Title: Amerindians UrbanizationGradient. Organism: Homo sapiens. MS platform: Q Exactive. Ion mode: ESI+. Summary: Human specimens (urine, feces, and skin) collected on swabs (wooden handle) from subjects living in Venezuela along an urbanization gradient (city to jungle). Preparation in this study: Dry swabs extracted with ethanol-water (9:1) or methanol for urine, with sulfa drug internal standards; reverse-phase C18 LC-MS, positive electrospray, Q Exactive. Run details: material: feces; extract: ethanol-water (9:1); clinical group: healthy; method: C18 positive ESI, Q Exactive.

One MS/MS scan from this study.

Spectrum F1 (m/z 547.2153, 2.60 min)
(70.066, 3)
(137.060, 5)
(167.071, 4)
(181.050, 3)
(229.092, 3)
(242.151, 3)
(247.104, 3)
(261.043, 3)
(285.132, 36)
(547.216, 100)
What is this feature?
Ion formula probably C26H36NaO11+. A better scan would help confirm this. (p = 0.75)
